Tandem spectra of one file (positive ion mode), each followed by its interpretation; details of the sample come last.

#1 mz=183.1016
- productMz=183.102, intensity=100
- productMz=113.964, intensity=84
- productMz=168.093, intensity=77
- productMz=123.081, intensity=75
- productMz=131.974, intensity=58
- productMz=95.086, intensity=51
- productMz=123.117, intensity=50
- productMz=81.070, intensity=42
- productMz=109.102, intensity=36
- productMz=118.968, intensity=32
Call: C10H15O3+; most likely C10H14O3 as [M+H]+. No structure assigned. It comes off at 587 s.
Peak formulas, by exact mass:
81.070 C6H9+
95.086 C7H11+ (C3H4O3 lost)
109.102 C8H13+ (C2H2O3 lost)
123.081 C8H11O+ (C2H4O2 lost)
183.102 C10H15O3+ (precursor)

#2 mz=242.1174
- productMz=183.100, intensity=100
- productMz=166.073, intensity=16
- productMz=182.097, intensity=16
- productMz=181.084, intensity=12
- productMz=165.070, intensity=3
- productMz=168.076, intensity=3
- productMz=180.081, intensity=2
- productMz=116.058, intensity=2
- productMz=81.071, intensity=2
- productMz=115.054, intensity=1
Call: The ion is C15H16NO2+. This scan alone may not settle the call. Some main peaks are unassigned, so the spectrum may be mixed. It comes off at 596 s.

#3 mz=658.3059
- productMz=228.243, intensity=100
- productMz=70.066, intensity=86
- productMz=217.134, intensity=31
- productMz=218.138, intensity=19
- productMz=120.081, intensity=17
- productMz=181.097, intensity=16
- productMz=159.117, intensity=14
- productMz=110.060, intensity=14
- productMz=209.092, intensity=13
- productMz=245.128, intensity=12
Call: Fragments with one fitting formula: 159.117 C12H15+, 120.081 C8H10N+, 110.060 C6H8NO+, 70.066 C4H8N+. Possible markers: 120.081 (phenylalanine immonium), 70.066 (proline immonium). No formula scored well. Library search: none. It comes off at 583 s.

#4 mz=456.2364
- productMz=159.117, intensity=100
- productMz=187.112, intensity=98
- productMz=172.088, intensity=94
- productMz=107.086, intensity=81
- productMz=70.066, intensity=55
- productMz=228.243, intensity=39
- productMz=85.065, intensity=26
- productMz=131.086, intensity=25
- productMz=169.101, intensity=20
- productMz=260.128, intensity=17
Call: Ion formula probably C26H34NO6+. It comes off at 581 s.
Peak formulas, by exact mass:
70.066 C4H8N+
85.065 C5H9O+
107.086 C8H11+
131.086 C10H11+
159.117 C12H15+
169.101 C13H13+
172.088 C12H12O+•
187.112 C13H15O+
260.128 C15H18NO3+
Ranked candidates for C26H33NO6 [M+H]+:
COC1C=CC=CC=CCC(O)C(C)C(O)C(C)=CCCC2=CC(=O)C=C(NC(=O)C1)C2=O: 10%
something else: 90%

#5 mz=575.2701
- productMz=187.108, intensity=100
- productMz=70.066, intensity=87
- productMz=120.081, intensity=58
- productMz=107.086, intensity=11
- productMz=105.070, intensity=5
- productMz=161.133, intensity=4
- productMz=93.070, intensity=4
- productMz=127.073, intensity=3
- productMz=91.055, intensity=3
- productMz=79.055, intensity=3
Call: Fragments with one fitting formula: 120.081 C8H10N+, 107.086 C8H11+, 70.066 C4H8N+. Possible markers: 120.081 (phenylalanine immonium), 70.066 (proline immonium). No formula scored well. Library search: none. It comes off at 594 s.

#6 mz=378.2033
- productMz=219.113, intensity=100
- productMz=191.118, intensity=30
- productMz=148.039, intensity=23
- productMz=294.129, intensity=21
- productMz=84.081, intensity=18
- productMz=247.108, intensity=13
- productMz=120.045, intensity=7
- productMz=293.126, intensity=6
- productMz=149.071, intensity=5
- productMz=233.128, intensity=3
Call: C19H28N3O5+; most likely C19H27N3O5 as [M+H]+. No structure assigned. It comes off at 598 s.
Peak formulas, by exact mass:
84.081 C5H10N+
120.045 C7H6NO+
148.039 C8H6NO2+
149.071 C8H9N2O+
191.118 C11H15N2O+
219.113 C12H15N2O2+
247.108 C13H15N2O3+

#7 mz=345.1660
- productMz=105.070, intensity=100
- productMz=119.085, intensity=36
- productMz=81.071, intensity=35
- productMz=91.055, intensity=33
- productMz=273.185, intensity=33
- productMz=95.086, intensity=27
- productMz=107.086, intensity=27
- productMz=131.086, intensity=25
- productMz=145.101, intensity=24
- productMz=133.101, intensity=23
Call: Fragments with one fitting formula: 145.101 C11H13+, 133.101 C10H13+, 131.086 C10H11+, 107.086 C8H11+, 105.070 C8H9+, 95.086 C7H11+, 91.055 C7H7+, 81.071 C6H9+. Possible markers: 91.055 (benzyl or tropylium). No formula scored well. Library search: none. It comes off at 580 s.

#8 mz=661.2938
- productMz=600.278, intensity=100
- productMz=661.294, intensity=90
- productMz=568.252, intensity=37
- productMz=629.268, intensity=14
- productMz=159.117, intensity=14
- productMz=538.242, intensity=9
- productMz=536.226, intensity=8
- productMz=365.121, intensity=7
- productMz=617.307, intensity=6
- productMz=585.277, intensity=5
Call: Mass differences fit CH4O to 629.268. Fragments with one fitting formula: 159.117 C12H15+. No formula scored well. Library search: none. It comes off at 569 s.

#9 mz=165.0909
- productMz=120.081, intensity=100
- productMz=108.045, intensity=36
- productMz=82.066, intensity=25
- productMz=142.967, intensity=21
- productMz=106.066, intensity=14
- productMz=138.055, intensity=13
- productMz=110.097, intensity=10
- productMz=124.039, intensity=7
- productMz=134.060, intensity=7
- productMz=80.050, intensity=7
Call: Fragments with one fitting formula: 120.081 C8H10N+, 108.045 C6H6NO+, 106.066 C7H8N+. Possible markers: 120.081 (phenylalanine immonium). No formula scored well. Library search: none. It comes off at 588 s.

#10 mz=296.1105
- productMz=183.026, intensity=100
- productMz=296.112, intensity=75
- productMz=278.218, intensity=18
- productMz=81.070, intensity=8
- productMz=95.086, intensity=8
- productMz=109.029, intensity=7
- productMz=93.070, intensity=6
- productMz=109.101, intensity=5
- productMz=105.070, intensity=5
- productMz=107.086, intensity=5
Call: Ion formula probably C12H19NNaO6+. This ion alone may not settle the call. It comes off at 611 s.
Peak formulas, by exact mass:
81.070 C6H9+
93.070 C7H9+
95.086 C7H11+
105.070 C8H9+
107.086 C8H11+
109.029 C6H5O2+
109.101 C8H13+
183.026 C6H8NaO5+
296.112 C12H19NNaO6+ (precursor)

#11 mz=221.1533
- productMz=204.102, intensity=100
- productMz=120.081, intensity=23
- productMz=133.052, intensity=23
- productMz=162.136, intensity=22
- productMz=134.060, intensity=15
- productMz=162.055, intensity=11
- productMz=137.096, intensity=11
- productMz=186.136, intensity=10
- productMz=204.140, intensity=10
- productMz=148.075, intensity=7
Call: Fragments with one fitting formula: 137.096 C9H13O+. No formula scored well. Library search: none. It comes off at 576 s.

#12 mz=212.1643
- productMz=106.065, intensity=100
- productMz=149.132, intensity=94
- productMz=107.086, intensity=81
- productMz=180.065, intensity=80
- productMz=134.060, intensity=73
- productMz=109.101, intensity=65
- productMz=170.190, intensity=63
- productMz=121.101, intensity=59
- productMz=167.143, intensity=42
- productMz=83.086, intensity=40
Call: C12H22NO2+; most likely C12H21NO2 as [M+H]+. No structure assigned. It comes off at 584 s.
Peak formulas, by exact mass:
83.086 C6H11+
106.065 C7H8N+
107.086 C8H11+
109.101 C8H13+
121.101 C9H13+ (C3H9NO2 lost)
149.132 C11H17+ (CH5NO2 lost)
167.143 C11H19O+ (CH3NO lost)

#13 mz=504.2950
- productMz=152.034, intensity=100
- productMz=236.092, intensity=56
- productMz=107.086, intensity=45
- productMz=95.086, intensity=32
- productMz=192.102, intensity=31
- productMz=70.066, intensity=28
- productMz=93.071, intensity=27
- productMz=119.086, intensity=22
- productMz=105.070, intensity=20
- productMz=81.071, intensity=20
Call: Ion formula probably C28H42NO7+. It comes off at 573 s.
Peak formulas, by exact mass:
70.066 C4H8N+
81.071 C6H9+
93.071 C7H9+
95.086 C7H11+
105.070 C8H9+
107.086 C8H11+
119.086 C9H11+
152.034 C7H6NO3+
192.102 C11H14NO2+
236.092 C12H14NO4+

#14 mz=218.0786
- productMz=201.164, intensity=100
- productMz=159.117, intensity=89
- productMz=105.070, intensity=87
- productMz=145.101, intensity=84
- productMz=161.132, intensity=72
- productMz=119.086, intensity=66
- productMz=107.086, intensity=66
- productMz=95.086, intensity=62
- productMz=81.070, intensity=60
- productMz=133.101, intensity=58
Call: Fragments with one fitting formula: 119.086 C9H11+, 107.086 C8H11+, 105.070 C8H9+, 95.086 C7H11+, 81.070 C6H9+. No formula scored well. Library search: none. It comes off at 584 s.

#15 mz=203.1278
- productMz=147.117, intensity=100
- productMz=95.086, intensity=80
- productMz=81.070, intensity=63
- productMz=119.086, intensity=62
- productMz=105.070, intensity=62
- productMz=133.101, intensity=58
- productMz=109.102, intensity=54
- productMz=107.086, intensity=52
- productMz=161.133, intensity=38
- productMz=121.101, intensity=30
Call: C10H19O4+; most likely C10H18O4 as [M+H]+. No structure assigned. It comes off at 596 s.
Peak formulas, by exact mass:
81.070 C6H9+
95.086 C7H11+
105.070 C8H9+ (C2H10O4 lost)
107.086 C8H11+ (C2H8O4 lost)
109.102 C8H13+ (C2H6O4 lost)
119.086 C9H11+ (CH8O4 lost)
121.101 C9H13+ (CH6O4 lost)

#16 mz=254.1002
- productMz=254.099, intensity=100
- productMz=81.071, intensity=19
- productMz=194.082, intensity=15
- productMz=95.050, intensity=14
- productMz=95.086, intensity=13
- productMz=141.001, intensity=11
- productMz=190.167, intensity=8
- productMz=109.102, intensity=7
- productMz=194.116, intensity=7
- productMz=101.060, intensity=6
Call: Fragments with one fitting formula: 101.060 C5H9O2+, 95.086 C7H11+, 95.050 C6H7O+, 81.071 C6H9+. No formula scored well. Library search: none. It comes off at 583 s.

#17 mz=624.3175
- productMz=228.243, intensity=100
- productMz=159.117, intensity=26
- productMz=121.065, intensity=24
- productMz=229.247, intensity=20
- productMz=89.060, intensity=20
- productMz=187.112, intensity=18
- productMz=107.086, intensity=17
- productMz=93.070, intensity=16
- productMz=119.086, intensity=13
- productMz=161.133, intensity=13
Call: Fragments with one fitting formula: 161.133 C12H17+, 159.117 C12H15+, 121.065 C8H9O+, 119.086 C9H11+, 107.086 C8H11+, 93.070 C7H9+, 89.060 C4H9O2+. Possible markers: 89.060 (polyethylene glycol unit). No formula scored well. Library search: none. It comes off at 580 s.

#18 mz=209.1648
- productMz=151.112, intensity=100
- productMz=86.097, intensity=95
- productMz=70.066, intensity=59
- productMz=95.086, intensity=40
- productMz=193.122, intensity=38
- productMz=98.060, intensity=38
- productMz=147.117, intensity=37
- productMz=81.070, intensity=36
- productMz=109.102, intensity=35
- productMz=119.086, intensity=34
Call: C12H21N2O+; most likely C12H20N2O as [M+H]+. No structure assigned. This scan alone may not settle the call. It comes off at 598 s.
Peak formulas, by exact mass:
70.066 C4H8N+
81.070 C6H9+
86.097 C5H12N+
95.086 C7H11+
98.060 C5H8NO+
109.102 C8H13+
119.086 C9H11+ (C3H10N2O lost)
147.117 C11H15+ (CH6N2O lost)
151.112 C10H15O+ (C2H6N2 lost)
Ranked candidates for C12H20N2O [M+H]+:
[4-[butyl(methyl)amino]-6-methyl-3-pyridinyl]methanol, CCCCN(C)c1cc(C)ncc1CO: 9%
Cc1cc(N(C)CC(C)C)c(CO)cn1: 9%
something else: 82%

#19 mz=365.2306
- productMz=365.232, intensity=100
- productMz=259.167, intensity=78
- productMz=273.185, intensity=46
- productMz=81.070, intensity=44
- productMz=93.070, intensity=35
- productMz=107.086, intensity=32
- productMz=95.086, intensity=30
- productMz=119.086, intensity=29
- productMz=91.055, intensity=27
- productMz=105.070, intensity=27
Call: Fragments with one fitting formula: 119.086 C9H11+, 107.086 C8H11+, 105.070 C8H9+, 95.086 C7H11+, 93.070 C7H9+, 91.055 C7H7+, 81.070 C6H9+. Possible markers: 91.055 (benzyl or tropylium). Ranked ion formulas (unconfirmed): C19H34NaO5+ (score 0.16, explains 96%). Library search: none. It comes off at 589 s.

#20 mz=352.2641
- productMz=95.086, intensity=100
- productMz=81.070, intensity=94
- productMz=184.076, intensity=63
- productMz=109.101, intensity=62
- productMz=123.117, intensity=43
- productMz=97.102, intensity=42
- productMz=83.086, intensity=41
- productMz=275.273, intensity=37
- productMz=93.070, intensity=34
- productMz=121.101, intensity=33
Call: Ranked ion formulas (unconfirmed): C24H34NO+ (score 0.64, explains 87%). Assuming C24H34NO+: peaks explained: 184.076 C12H10NO+, 123.117 C9H15+, 121.101 C9H13+, 109.101 C8H13+, 97.102 C7H13+, 95.086 C7H11+, 93.070 C7H9+, 83.086 C6H11+, 81.070 C6H9+. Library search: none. It comes off at 607 s.

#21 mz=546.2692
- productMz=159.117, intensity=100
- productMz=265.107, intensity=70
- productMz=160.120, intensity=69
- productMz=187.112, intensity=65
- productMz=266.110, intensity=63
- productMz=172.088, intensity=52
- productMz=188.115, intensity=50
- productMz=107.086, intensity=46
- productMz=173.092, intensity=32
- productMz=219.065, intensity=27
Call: Ion formula probably C27H41NNaO9+. This ion alone may not settle the call. It comes off at 571 s.
Peak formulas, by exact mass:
107.086 C8H11+
159.117 C12H15+
172.088 C12H12O+•
187.112 C13H15O+
219.065 C12H11O4+
265.107 C14H17O5+
266.110 C21H14+•

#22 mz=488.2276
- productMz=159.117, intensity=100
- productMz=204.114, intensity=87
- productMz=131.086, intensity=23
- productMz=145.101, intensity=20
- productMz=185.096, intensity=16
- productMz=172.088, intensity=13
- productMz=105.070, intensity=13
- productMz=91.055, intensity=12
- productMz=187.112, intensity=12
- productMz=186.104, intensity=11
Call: Ranked ion formulas (unconfirmed): C26H34NO8+ (score 0.89, explains 96%). Assuming C26H34NO8+: peaks explained: 187.112 C13H15O+, 185.096 C13H13O+, 159.117 C12H15+, 145.101 C11H13+, 131.086 C10H11+, 105.070 C8H9+, 91.055 C7H7+. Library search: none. It comes off at 585 s.

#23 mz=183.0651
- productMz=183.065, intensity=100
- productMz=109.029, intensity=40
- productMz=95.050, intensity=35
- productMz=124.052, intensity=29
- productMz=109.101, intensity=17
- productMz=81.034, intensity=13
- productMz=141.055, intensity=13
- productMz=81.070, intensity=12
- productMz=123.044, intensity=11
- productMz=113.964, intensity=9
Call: C9H11O4+; most likely C9H10O4 as [M+H]+. No structure assigned. It comes off at 592 s.
Peak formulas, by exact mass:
81.034 C5H5O+
81.070 C6H9+
95.050 C6H7O+ (C3H4O3 lost)
109.029 C6H5O2+ (C3H6O2 lost)
123.044 C7H7O2+ (C2H4O2 lost)
124.052 C7H8O2+•
141.055 C7H9O3+ (C2H2O lost)
183.065 C9H11O4+ (precursor)

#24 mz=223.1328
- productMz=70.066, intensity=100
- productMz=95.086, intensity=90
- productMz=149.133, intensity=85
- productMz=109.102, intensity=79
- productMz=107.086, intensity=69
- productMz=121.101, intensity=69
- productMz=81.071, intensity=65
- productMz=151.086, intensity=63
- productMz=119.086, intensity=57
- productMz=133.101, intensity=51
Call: Mass differences fit C2H2O3 to 149.133. Fragments with one fitting formula: 149.133 C11H17+, 133.101 C10H13+, 121.101 C9H13+, 119.086 C9H11+, 109.102 C8H13+, 107.086 C8H11+, 95.086 C7H11+, 81.071 C6H9+. No formula scored well. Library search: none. It comes off at 603 s.

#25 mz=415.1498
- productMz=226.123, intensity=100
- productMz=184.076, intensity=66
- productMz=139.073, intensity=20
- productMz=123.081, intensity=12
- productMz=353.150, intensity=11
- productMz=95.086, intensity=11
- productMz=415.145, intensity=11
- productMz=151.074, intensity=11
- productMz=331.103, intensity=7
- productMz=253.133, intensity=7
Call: Ranked ion formulas (unconfirmed): C21H23N2O7+ (score 0.65, explains 84%). Top candidate: [M+H]+ of C21H22N2O7. Assuming C21H23N2O7+: assigned ions: 353.150 C20H21N2O4+, 253.133 C16H17N2O+, 226.123 C15H16NO+, 184.076 C12H10NO+, 123.081 C8H11O+, 95.086 C7H11+. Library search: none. It comes off at 590 s.

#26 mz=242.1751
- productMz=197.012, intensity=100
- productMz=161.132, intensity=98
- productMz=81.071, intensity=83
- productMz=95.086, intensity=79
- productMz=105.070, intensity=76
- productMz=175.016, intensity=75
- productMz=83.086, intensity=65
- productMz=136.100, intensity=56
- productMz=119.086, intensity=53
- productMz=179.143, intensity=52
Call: Ion formula probably C13H24NO3+. It comes off at 611 s.
Peak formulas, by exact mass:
81.071 C6H9+
83.086 C6H11+
95.086 C7H11+
105.070 C8H9+
119.086 C9H11+
161.132 C12H17+ (CH7NO3 lost)
179.143 C12H19O+ (CH5NO2 lost)

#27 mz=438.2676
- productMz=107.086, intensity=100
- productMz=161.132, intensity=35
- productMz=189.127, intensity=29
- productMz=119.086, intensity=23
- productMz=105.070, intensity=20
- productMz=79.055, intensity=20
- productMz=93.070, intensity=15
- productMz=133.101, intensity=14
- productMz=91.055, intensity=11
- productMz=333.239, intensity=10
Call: Ranked ion formulas (unconfirmed): C24H40NO4S+ (score 0.66, explains 89%). Top candidate: [M+H]+ of C24H39NO4S. Assuming C24H40NO4S+: fragments: 189.127 C13H17O+, 161.132 C12H17+, 133.101 C10H13+, 119.086 C9H11+, 107.086 C8H11+, 105.070 C8H9+, 93.070 C7H9+, 91.055 C7H7+, 79.055 C6H7+. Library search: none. It comes off at 573 s.

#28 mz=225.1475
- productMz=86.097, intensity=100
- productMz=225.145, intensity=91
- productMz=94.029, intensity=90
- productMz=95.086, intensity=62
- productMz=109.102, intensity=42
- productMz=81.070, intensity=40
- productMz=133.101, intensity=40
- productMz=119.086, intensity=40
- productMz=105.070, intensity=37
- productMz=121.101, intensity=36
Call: Fragments with one fitting formula: 133.101 C10H13+, 121.101 C9H13+, 119.086 C9H11+, 109.102 C8H13+, 105.070 C8H9+, 95.086 C7H11+, 86.097 C5H12N+, 81.070 C6H9+. No formula scored well. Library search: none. It comes off at 590 s.

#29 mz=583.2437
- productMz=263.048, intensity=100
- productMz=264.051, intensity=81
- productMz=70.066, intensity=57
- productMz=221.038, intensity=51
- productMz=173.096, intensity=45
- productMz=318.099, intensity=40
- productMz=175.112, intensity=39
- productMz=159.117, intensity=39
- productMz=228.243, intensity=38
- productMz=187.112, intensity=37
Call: Fragments with one fitting formula: 159.117 C12H15+, 70.066 C4H8N+. Possible markers: 70.066 (proline immonium). No formula scored well. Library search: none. It comes off at 587 s.

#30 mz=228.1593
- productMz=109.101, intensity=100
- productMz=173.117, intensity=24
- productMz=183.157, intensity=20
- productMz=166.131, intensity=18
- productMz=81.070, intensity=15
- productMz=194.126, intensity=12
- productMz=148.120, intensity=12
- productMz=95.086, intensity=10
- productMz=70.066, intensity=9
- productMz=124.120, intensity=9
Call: Ion formula probably C12H22NO3+. It comes off at 572 s.
Peak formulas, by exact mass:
70.066 C4H8N+
81.070 C6H9+
95.086 C7H11+
109.101 C8H13+
173.117 C9H17O3+ (C3H5N lost)

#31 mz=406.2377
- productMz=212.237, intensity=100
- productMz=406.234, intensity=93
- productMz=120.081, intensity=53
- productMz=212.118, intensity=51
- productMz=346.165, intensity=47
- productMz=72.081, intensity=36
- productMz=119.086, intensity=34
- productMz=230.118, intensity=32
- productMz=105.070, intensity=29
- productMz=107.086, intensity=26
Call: Fragments with one fitting formula: 120.081 C8H10N+, 119.086 C9H11+, 107.086 C8H11+, 105.070 C8H9+, 72.081 C4H10N+. Possible markers: 120.081 (phenylalanine immonium). No formula scored well. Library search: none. It comes off at 571 s.

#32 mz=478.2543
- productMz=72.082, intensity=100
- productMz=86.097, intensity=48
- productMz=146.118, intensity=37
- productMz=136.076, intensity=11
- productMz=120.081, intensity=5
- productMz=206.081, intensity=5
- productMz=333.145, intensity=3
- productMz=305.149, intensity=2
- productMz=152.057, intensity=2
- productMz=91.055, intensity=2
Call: Ion formula probably C24H36N3O7+. This spectrum alone may not be enough to confirm it. It comes off at 604 s.
Peak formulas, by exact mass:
72.082 C4H10N+
86.097 C5H12N+
120.081 C8H10N+
136.076 C8H10NO+
146.118 C7H16NO2+
206.081 C11H12NO3+

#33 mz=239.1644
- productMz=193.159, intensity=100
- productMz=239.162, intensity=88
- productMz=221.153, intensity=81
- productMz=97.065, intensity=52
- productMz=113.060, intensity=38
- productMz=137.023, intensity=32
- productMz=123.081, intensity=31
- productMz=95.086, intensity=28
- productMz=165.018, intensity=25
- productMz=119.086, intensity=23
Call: Mass differences fit CH2O2 to 193.159. Fragments with one fitting formula: 123.081 C8H11O+, 119.086 C9H11+, 113.060 C6H9O2+, 97.065 C6H9O+, 95.086 C7H11+. No formula scored well. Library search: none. It comes off at 568 s.

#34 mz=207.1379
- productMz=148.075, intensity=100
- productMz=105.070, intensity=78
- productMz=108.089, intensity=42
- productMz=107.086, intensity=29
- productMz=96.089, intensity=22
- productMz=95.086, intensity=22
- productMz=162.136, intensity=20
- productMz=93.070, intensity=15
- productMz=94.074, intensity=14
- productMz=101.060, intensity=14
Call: Fragments with one fitting formula: 107.086 C8H11+, 105.070 C8H9+, 101.060 C5H9O2+, 95.086 C7H11+, 93.070 C7H9+. No formula scored well. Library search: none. It comes off at 574 s.

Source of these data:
Organism listed for the study: Streptomyces
Acquired on: Q Exactive
Extract: methanol
Study: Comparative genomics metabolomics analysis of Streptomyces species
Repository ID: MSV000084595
